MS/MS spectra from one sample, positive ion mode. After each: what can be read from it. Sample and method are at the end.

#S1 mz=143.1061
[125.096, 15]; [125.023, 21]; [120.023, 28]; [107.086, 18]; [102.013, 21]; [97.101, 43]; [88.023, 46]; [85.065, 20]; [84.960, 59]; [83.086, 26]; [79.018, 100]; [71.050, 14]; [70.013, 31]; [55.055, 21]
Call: Likely formula C8H14O2 ([M+H]+, ion C8H15O2+). Much of the strong signal is not assigned to this ion. tR 8.1 min.

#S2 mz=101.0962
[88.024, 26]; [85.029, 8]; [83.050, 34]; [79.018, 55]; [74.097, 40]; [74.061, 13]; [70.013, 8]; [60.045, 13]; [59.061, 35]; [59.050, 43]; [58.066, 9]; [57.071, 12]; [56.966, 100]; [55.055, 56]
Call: Tentative composition C6H13O+. A better scan would help confirm this. Much of the strong signal is not assigned to this ion. tR 8.2 min.

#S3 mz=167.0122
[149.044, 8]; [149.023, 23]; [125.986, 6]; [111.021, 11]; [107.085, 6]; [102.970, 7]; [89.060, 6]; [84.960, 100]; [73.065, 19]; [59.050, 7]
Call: Likely inorganic or metal-containing ion. A better scan would help confirm this. tR 7.9 min.

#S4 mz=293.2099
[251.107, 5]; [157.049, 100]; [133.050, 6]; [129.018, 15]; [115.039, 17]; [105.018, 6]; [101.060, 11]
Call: Tentative composition C18H29O3+. Another ion of the same compound would help confirm this. Much of the strong signal is not assigned to this ion. tR 8.2 min.

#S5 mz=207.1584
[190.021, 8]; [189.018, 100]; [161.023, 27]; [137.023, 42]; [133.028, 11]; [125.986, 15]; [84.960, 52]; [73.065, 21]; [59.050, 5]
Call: The ion is C10H23O4+. A better scan would help confirm this. Much of the strong signal is not assigned to this ion. tR 8.1 min.

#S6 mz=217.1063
[217.106, 100] precursor; [177.007, 5]; [173.081, 87] C8H13O4+ (loss of C2H4O); [155.070, 91] C8H11O3+ (loss of C2H6O2); [149.012, 6]; [131.002, 8]; [111.117, 43] C8H15+ (loss of C2H2O5); [111.044, 49] C6H7O2+ (loss of C4H10O3); [101.060, 11] C5H9O2+ (loss of C5H8O3); [95.086, 5] C7H11+ (loss of C3H6O5); [89.060, 16] C4H9O2+ (loss of C6H8O3); [83.050, 16] C5H7O+ (loss of C5H10O4); [69.070, 66] C5H9+ (loss of C5H8O5); [55.055, 5] C4H7+ (loss of C6H10O5)
Call: Likely formula C10H16O5 ([M+H]+, ion C10H17O5+). tR 8.0 min.
Candidates, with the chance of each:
- Lactone G (AA-DEG), O=C1CCCCC(=O)OCCOCCO1 as [M+H]+ (30%)
- bis(2-hydroxyethyl) hexanedioate, O=C(CCCCC(=O)OCCO)OCCO as [M+H-H2O]+ (10%)
- 6-[2-(2-hydroxyethoxy)ethoxy]-6-oxohexanoic acid, O=C(O)CCCCC(=O)OCCOCCO as [M+H-H2O]+ (3%)
- other (57%)

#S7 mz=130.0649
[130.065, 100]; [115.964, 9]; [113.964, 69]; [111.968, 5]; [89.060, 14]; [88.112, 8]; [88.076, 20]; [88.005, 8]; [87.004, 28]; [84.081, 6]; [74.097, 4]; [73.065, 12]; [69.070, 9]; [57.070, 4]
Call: Tentative composition C9H8N+. May be an in-source fragment. Much of the strong signal is not assigned to this ion. tR 8.0 min.

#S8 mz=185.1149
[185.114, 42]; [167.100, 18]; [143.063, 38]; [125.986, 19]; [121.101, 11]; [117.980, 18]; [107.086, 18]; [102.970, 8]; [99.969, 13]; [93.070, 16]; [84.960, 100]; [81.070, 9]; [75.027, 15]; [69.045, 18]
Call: No confident match or formula. tR 8.1 min.

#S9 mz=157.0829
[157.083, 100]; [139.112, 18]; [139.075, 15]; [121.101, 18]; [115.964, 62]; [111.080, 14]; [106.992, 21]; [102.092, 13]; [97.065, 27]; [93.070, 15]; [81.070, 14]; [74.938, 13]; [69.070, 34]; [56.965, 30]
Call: Tentative composition C6H14NaO3+. A better scan would help confirm this. tR 8.2 min.

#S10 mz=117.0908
[117.091, 33] precursor; [114.092, 20]; [100.112, 27]; [91.055, 9]; [89.079, 19]; [89.060, 62] C4H9O2+ (loss of C2H4); [88.076, 6]; [75.027, 25]; [73.065, 29] C4H9O+ (loss of C2H4O); [72.081, 18]; [72.045, 17]; [59.073, 10]; [59.050, 100] C3H7O+ (loss of C3H6O); [58.066, 36]
Call: Tentative composition C6H13O2+. tR 8.0 min.

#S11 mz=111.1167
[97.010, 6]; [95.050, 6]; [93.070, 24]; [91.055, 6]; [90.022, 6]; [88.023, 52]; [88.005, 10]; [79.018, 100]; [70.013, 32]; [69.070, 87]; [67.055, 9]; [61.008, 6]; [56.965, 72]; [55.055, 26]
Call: The ion is C8H15+. A better scan would help confirm this. Much of the strong signal is not assigned to this ion. tR 8.0 min.

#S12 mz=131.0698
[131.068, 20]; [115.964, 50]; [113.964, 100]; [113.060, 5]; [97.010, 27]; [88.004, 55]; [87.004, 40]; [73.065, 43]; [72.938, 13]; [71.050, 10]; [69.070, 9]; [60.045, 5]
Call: Likely formula C6H10O3 ([M+H]+, ion C6H11O3+). Much of the strong signal is not assigned to this ion. tR 8.2 min.

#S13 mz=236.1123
[217.195, 4]; [179.107, 5]; [172.943, 4]; [159.065, 100] C7H11O4+ (loss of C2H7NO2); [119.086, 4]; [109.101, 4] C8H13+ (loss of CH5NO6); [101.060, 15] C5H9O2+ (loss of C4H9NO4); [95.086, 6] C7H11+ (loss of C2H7NO6); [89.060, 11] C4H9O2+ (loss of C5H9NO4); [57.034, 6] C3H5O+ (loss of C6H13NO5)
Call: Likely triacetin, CC(=O)OCC(COC(C)=O)OC(C)=O (C9H14O6, [M+NH4]+). Likely class: Carboxylic acids and derivatives. tR 8.0 min.
Candidates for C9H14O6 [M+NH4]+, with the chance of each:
- triacetin, CC(=O)OCC(COC(C)=O)OC(C)=O (72%)
- 1,1-diacetyloxypropan-2-yl acetate, CC(=O)OC(C)C(OC(C)=O)OC(C)=O (6%)
- other (22%)

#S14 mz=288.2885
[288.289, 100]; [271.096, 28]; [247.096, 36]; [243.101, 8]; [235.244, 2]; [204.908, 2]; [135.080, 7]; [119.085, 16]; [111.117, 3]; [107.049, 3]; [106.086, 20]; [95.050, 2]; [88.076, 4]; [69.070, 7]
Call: The ion is C17H38NO2+. tR 8.2 min.

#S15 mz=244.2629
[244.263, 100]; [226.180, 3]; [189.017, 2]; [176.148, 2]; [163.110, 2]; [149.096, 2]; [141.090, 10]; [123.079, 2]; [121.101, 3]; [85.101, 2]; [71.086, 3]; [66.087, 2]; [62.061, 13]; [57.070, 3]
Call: The ion is C15H34NO+. tR 8.1 min.

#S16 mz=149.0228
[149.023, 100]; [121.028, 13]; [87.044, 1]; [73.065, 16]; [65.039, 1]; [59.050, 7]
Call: The ion is C8H5O3+. May be an in-source fragment. tR 8.1 min.

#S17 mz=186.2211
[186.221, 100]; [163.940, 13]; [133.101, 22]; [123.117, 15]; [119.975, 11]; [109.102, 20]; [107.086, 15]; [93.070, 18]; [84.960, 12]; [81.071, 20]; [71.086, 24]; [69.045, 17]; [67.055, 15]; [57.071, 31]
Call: The ion is C12H28N+. tR 8.0 min.

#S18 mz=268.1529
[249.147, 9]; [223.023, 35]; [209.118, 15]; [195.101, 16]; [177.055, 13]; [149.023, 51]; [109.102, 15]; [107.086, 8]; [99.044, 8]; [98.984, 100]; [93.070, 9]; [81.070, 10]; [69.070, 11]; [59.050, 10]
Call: Tentative composition C14H22NO4+. Another ion of the same compound would help confirm this. Much of the strong signal is not assigned to this ion. tR 8.1 min.

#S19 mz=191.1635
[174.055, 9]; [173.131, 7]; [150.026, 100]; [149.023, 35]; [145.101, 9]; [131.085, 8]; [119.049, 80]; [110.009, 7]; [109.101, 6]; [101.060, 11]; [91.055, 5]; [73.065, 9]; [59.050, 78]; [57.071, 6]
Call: Tentative composition C10H23O3+. Much of the strong signal is not assigned to this ion. tR 8.2 min.

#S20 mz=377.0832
[377.082, 95] precursor; [316.087, 6]; [315.082, 94] C15H16NaO6+ (loss of CH2O3); [229.010, 100] C10H6NaO5+ (loss of C6H12O4); [213.940, 6]; [199.932, 6]; [178.964, 5]; [157.100, 6] C12H13+; [137.096, 6] C9H13O+; [109.101, 7] C8H13+; [100.112, 7]; [72.875, 4]
Call: Likely formula C16H18O9 ([M+Na]+, ion C16H18NaO9+). tR 8.0 min.
Candidates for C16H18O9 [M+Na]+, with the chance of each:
- C=C(Oc1cc(C(=O)OCCC(C)(O)CC(=O)O)ccc1O)C(=O)O (13%)
- other (87%)

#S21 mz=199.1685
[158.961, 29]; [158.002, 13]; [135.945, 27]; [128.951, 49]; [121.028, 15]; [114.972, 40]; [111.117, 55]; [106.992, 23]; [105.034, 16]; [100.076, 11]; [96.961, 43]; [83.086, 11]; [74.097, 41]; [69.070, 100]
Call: Likely formula C12H22O2 ([M+H]+, ion C12H23O2+). Much of the strong signal is not assigned to this ion. tR 8.1 min.

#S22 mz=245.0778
[245.077, 33] precursor; [165.091, 38] C10H13O2+ (loss of C2HNaO2); [141.090, 100] C8H13O2+ (loss of C4HNaO2); [135.117, 26]; [121.101, 27] C9H13+ (loss of C3HNaO4); [111.081, 31] C7H11O+ (loss of C5H3NaO3); [109.101, 38] C8H13+ (loss of C4HNaO4); [99.044, 30] C5H7O2+ (loss of C7H7NaO2); [95.086, 29] C7H11+ (loss of C5H3NaO4); [67.055, 24] C5H7+ (loss of C7H7NaO4); [62.061, 35]; [57.070, 27] C4H9+ (loss of C8H5NaO4)
Call: Likely formula C12H14O4 ([M+Na]+, ion C12H14NaO4+). tR 8.2 min.
Candidates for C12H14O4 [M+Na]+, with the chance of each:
- dimecrotic acid, COc1ccc(C(C)=CC(=O)O)c(OC)c1 (44%)
- other (56%)

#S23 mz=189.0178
[189.018, 60] precursor; [161.023, 35] C9H5O3+ (loss of CO); [153.091, 5]; [149.023, 100]; [133.028, 15] C8H5O2+ (loss of C2O2); [125.096, 9]; [97.101, 8]; [84.960, 6]
Call: Tentative composition C10H5O4+. tR 8.0 min.

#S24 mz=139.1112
[139.111, 52] precursor; [121.101, 37] C9H13+ (loss of H2O); [116.972, 17]; [111.021, 6]; [98.961, 17]; [97.065, 19] C6H9O+ (loss of C3H6); [95.086, 21] C7H11+ (loss of C2H4O); [93.070, 38] C7H9+ (loss of C2H6O); [83.050, 55] C5H7O+ (loss of C4H8); [81.070, 15] C6H9+ (loss of C3H6O); [79.055, 16] C6H7+ (loss of C3H8O); [69.070, 23] C5H9+ (loss of C4H6O); [67.055, 6] C5H7+ (loss of C4H8O); [56.965, 100]
Call: The ion is C9H15O+. tR 8.2 min.
Candidates, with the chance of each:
- Trans,cis-2,6-Nonadienal, CCC=CCCC=CC=O as [M+H]+ (10%)
- 4-Hydroxynonenal, CCCCCC(O)C=CC=O as [M+H-H2O]+ (5%)
- 2-prop-2-enylcyclohexan-1-one, C=CCC1CCCCC1=O as [M+H]+ (3%)
- other (82%)

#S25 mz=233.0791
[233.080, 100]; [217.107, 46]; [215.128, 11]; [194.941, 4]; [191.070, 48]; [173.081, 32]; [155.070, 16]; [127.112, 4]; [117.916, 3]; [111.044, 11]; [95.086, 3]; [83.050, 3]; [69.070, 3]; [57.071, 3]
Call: Likely formula C13H12O4 ([M+H]+, ion C13H13O4+). tR 8.1 min.

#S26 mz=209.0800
[209.080, 30] precursor; [191.070, 24] C11H11O3+ (loss of H2O); [190.021, 16]; [177.054, 39] C10H9O3+ (loss of CH4O); [149.059, 33] C9H9O2+ (loss of C2H4O2); [145.028, 13] C9H5O2+ (loss of C2H8O2); [133.101, 11]; [125.986, 24]; [121.065, 15] C8H9O+ (loss of C3H4O3); [102.970, 6]; [99.044, 6] C5H7O2+ (loss of C6H6O2); [93.070, 13] C7H9+ (loss of C4H4O4); [84.960, 100]; [59.050, 26] C3H7O+ (loss of C8H6O3)
Call: The ion is C11H13O4+. tR 8.1 min.
Candidates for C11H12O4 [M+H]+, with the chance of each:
- Sinapaldehyde, COc1cc(C=CC=O)cc(OC)c1O (19%)
- Methyl ferulate, COC(=O)C=Cc1ccc(O)c(OC)c1 (6%)
- other (75%)

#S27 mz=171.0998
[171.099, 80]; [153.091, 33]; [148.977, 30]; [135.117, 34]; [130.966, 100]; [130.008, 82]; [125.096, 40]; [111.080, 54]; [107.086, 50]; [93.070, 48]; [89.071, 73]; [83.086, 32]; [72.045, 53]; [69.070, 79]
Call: Mass differences fit H2O to 153.091, CH2O2 to 125.096, C2H4O2 to 111.080. Low-mass fragments fit 107.086 C8H11+. tR 8.0 min.

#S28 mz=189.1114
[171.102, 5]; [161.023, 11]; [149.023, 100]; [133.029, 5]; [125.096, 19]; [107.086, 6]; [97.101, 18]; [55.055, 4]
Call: [M+H]+ of C9H16O4; best candidate, uncertain: Azelaic acid, O=C(O)CCCCCCCC(=O)O. Much of the strong signal is not assigned to this ion. tR 8.1 min.

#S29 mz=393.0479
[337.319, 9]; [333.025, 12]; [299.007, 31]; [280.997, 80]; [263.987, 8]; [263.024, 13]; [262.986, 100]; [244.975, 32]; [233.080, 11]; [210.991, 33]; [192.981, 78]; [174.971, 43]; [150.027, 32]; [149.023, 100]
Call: Tentative formulas, best first: C15H13N4O7S+ (score 0.15, explains 84%). tR 8.0 min.

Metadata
Organisms in the study include: Bacteria, Fungi
Instrument: Q Exactive Plus
Study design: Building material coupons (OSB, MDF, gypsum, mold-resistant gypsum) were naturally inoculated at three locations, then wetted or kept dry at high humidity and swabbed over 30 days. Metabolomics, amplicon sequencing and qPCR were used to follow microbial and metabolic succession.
Material: building material coupon swab
Setting: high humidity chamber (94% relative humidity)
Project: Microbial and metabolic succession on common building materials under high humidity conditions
